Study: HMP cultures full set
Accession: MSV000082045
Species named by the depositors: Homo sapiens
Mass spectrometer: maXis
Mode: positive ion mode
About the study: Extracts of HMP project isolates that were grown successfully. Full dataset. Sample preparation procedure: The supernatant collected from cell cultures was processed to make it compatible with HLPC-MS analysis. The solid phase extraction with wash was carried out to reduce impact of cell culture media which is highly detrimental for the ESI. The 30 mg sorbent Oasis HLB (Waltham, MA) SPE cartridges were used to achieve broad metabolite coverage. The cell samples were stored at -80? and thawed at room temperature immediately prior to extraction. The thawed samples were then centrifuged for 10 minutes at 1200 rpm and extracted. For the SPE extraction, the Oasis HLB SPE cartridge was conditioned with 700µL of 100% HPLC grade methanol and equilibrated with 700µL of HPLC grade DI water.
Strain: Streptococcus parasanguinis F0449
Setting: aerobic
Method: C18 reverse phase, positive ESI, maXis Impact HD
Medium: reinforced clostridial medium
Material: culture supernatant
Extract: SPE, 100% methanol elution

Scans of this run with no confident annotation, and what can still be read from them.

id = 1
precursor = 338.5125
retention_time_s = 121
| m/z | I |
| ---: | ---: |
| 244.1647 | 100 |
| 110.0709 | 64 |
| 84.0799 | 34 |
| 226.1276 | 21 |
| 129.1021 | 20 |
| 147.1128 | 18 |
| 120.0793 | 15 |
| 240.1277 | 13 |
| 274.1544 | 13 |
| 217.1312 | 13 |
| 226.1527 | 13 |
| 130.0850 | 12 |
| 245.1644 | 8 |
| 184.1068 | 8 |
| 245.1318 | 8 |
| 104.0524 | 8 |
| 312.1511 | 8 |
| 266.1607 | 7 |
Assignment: Small ions: 129.1021 C6H13N2O+, 84.0799 C5H10N+.

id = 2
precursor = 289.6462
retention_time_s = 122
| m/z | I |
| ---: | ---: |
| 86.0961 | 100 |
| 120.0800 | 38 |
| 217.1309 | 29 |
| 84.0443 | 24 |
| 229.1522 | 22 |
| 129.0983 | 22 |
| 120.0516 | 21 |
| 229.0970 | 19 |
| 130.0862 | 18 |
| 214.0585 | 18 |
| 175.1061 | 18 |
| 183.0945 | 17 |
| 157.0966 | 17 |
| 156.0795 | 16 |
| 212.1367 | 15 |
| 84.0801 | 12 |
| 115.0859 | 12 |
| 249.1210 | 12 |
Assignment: Small ions: 86.0961 C5H12N+, 84.0801 C5H10N+, 84.0443 C4H6NO+.

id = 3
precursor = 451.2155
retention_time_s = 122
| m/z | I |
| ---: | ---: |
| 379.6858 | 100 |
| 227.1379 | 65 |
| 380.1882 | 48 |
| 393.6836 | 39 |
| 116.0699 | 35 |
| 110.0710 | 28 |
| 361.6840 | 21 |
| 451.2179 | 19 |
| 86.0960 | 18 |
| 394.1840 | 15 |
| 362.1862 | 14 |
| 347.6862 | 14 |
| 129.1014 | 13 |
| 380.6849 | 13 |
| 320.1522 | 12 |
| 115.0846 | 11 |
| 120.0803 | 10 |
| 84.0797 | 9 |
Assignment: Best ion formula, uncertain: C21H31N4O7+. This spectrum alone may not be enough to confirm it.
